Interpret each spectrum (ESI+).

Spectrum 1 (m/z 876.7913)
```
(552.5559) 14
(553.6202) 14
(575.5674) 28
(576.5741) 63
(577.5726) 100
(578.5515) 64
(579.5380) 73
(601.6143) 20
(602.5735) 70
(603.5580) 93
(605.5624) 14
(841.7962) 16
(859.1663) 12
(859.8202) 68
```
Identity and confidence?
Composition C55H104NO6+; not identified further. The selected precursor is its M+2 isotope peak. Eluted at 27.9 min.

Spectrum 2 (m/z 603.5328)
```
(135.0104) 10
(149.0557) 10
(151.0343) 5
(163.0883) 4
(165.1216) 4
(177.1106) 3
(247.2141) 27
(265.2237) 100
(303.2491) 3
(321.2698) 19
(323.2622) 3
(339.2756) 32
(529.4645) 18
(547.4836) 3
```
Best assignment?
Composition C39H71O4+; not identified further. A better scan would help confirm this. Some main peaks are unassigned, so the spectrum may be mixed. Eluted at 28.1 min.

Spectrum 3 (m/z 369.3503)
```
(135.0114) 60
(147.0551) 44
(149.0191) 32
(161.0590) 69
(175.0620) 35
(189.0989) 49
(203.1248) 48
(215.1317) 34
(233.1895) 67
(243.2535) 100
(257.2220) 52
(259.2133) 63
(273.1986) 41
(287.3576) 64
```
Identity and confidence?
Composition C27H45+; not identified further. A better scan would help confirm this. Some main peaks are unassigned, so the spectrum may be mixed. Eluted at 28.1 min.

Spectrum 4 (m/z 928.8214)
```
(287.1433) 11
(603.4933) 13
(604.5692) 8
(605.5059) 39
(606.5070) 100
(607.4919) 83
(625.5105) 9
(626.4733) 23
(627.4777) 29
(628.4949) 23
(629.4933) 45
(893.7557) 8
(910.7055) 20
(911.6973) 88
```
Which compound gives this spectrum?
Composition C59H108NO6+; not identified further. The selected precursor is its M+2 isotope peak. Eluted at 28.0 min.

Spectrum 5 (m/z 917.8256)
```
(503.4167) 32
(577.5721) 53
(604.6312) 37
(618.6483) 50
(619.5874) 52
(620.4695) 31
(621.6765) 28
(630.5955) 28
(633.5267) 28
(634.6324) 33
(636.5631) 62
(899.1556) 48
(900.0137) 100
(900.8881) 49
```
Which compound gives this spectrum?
Tentative composition C57H109N2O6+. Another ion of the same compound would help confirm this. Eluted at 28.1 min.

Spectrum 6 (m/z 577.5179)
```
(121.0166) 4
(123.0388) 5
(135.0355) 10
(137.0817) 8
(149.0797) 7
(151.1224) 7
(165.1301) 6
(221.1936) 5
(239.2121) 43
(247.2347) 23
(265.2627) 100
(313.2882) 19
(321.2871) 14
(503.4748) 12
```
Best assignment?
Composition C37H69O4+; not identified further. A better scan would help confirm this. Some main peaks are unassigned, so the spectrum may be mixed. Eluted at 28.1 min.

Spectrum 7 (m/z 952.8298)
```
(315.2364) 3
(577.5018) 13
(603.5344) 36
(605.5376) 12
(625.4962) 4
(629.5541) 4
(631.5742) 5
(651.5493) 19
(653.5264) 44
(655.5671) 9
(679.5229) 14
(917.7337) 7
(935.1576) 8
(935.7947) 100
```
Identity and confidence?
Composition C61H110NO6+; not identified further. Eluted at 27.9 min.

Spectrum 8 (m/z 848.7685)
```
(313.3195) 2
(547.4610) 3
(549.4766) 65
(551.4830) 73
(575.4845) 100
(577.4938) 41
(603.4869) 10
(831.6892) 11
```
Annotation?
Composition C53H102NO6+; not identified further. A better scan would help confirm this. Some main peaks are unassigned, so the spectrum may be mixed. Eluted at 27.9 min.

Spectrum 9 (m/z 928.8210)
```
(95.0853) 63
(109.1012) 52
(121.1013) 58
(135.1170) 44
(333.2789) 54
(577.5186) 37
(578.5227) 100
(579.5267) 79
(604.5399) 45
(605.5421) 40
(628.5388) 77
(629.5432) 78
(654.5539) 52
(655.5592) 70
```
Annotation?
Composition C59H108NO6+; not identified further. Likely class: Glycerolipids. The selected precursor is its M+2 isotope peak. Confidence 0.98. Eluted at 27.9 min.

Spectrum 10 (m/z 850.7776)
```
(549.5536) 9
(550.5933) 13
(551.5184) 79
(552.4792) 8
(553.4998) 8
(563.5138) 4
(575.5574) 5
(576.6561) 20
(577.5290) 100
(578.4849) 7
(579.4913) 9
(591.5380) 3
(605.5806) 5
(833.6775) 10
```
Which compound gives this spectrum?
Tentative composition C53H102NO6+. The selected precursor is its M+2 isotope peak. Eluted at 28.0 min.

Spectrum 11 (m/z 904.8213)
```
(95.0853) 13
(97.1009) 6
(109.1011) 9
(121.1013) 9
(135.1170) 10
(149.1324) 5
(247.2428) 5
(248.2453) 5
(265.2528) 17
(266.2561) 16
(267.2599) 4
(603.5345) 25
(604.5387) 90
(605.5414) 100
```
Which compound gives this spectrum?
Composition C57H108NO6+; not identified further. The selected precursor is its M+2 isotope peak. Eluted at 28.1 min.

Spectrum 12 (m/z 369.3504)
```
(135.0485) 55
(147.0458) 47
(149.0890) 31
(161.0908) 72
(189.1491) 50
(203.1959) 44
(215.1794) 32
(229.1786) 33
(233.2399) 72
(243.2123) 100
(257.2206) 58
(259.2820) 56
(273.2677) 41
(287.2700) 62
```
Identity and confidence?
Tentative composition C27H45+. A better scan would help confirm this. Some main peaks are unassigned, so the spectrum may be mixed. Eluted at 27.8 min.

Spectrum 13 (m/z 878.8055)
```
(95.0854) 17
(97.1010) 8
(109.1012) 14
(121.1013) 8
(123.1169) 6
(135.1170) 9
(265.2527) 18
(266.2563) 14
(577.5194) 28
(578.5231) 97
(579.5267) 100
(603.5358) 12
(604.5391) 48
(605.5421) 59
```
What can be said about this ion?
Tentative composition C55H106NO6+. The selected precursor is its M+2 isotope peak. Eluted at 28.0 min.

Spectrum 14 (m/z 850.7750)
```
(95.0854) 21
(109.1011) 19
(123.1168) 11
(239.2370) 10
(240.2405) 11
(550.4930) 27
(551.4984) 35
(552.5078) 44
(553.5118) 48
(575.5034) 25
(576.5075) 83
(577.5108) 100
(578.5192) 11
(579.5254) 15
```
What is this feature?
Composition C53H102NO6+; not identified further. The selected precursor is its M+2 isotope peak. Eluted at 27.7 min.

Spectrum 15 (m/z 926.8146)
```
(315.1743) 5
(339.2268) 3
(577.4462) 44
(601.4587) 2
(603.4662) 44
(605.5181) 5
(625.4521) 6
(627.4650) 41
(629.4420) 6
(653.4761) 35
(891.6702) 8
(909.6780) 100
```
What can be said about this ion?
Tentative composition C59H108NO6+. Some main peaks are unassigned, so the spectrum may be mixed. Eluted at 27.9 min.

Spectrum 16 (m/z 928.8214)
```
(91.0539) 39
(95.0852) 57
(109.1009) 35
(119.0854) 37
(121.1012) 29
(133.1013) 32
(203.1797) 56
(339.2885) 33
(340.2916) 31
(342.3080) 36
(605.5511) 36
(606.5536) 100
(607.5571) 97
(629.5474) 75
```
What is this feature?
Tentative composition C59H108NO6+. Likely class: Glycerolipids. The selected precursor is its M+2 isotope peak. Confidence 0.90. Eluted at 28.0 min.

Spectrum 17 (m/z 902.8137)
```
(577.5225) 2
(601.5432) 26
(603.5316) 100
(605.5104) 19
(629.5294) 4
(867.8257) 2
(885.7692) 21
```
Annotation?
Tentative composition C57H108NO6+. A better scan would help confirm this. Eluted at 28.1 min.

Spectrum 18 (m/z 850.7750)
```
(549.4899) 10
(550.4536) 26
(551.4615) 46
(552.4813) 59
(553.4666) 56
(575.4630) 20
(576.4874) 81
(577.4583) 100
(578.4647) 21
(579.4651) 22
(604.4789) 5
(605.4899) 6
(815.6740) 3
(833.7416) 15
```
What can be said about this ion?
Tentative composition C53H102NO6+. The selected precursor is its M+2 isotope peak. Eluted at 27.8 min.

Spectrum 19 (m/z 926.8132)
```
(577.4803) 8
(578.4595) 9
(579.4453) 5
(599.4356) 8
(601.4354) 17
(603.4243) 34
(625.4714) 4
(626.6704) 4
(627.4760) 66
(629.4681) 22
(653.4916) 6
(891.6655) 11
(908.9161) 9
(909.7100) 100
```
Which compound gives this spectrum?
Composition C59H108NO6+; not identified further. A better scan would help confirm this. Some main peaks are unassigned, so the spectrum may be mixed. Eluted at 27.8 min.

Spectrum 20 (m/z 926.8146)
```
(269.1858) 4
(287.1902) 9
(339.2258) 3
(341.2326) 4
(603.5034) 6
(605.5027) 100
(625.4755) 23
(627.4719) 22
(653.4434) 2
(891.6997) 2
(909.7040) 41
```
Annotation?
Tentative composition C59H108NO6+. Confidence 0.52. Eluted at 28.1 min.

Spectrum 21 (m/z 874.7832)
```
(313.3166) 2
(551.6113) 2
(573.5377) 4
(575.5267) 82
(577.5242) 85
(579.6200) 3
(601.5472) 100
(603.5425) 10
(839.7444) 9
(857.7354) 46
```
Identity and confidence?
Tentative composition C55H104NO6+. Eluted at 27.8 min.

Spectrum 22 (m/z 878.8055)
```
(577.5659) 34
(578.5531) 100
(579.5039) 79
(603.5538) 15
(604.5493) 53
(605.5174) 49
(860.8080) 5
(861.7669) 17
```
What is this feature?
Composition C55H106NO6+; not identified further. The selected precursor is its M+2 isotope peak. Eluted at 28.0 min.

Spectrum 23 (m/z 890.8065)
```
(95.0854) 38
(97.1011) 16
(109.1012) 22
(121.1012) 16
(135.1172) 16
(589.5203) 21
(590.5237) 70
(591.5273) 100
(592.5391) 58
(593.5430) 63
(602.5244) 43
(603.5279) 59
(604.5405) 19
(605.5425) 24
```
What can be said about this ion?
Tentative composition C56H106NO6+. The selected precursor is its M+2 isotope peak. Eluted at 27.9 min.

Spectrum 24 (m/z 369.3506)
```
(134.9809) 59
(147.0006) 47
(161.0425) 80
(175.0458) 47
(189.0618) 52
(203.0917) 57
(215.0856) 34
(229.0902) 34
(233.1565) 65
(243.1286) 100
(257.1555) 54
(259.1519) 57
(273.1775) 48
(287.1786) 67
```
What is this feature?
Composition C27H45+; not identified further. A better scan would help confirm this. Some main peaks are unassigned, so the spectrum may be mixed. Eluted at 27.9 min.

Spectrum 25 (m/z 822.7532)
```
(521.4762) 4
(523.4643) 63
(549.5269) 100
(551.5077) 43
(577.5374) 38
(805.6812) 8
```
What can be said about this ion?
Composition C51H100NO6+; not identified further. Eluted at 27.8 min.

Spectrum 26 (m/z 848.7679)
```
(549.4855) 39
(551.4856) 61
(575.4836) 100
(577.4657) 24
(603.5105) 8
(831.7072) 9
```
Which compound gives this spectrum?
Composition C53H102NO6+; not identified further. A better scan would help confirm this. Eluted at 27.7 min.

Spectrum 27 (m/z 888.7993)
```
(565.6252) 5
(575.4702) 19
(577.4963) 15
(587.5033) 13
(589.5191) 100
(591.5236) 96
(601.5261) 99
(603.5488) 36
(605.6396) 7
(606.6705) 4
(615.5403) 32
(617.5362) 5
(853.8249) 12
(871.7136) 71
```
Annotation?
Tentative composition C56H106NO6+. Likely class: Glycerolipids. A better scan would help confirm this. Confidence 0.83. Eluted at 28.0 min.

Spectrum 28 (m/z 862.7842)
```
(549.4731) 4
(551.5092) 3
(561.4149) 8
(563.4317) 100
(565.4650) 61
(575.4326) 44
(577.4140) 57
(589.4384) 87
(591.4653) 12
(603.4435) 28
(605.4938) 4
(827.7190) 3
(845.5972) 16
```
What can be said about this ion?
Composition C54H104NO6+; not identified further. A better scan would help confirm this. Some main peaks are unassigned, so the spectrum may be mixed. Eluted at 28.0 min.

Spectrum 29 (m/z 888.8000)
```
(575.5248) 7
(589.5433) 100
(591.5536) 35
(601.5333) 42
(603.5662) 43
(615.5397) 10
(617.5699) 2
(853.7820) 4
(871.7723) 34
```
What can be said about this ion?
Composition C56H106NO6+; not identified further. A better scan would help confirm this. Confidence 0.98. Eluted at 27.8 min.

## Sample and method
Instrument: LTQ Velos ETD
Method: LC-MS/MS lipidomics positive mode
Run type: pooled QC
Data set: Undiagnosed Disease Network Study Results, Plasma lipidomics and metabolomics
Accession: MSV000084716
